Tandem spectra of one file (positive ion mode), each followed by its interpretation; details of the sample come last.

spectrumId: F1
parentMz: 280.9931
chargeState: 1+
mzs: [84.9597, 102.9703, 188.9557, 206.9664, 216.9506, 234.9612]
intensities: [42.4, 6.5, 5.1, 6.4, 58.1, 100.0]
Reads as inorganic or metal-containing ion. (p = 0.80). Elutes at 0.8 min.

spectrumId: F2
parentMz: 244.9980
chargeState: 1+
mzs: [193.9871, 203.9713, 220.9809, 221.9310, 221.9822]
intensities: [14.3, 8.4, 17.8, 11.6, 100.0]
Reads as inorganic or metal-containing ion. (p = 0.80). Elutes at 0.8 min.

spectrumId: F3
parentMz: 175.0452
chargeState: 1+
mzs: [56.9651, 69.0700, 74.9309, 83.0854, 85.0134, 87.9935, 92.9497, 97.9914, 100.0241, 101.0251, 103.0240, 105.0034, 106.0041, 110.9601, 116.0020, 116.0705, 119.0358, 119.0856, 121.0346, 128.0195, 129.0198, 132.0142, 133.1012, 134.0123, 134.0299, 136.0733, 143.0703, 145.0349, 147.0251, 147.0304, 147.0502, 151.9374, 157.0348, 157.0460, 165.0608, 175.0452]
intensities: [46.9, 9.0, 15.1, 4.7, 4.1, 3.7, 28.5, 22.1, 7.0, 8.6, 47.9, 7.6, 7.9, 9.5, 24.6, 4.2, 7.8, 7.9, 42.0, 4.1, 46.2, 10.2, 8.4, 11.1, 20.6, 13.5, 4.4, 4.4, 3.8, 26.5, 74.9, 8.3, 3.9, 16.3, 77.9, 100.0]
Precursor loses CO to 147.0502. Formula: undetermined. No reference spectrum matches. Elutes at 0.8 min.

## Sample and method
Listed for the study as a whole: Synechococcus, environmental samples
Instrument: Q Exactive
Preparation in this study: Positive mode LC-MS/MS on a Q Exactive; marine dissolved organic matter and algal extracts.
Sample metadata: method: positive mode MS/MS, Q Exactive
Study: DOM Interlab-LCMS 2021 - lab22
MassIVE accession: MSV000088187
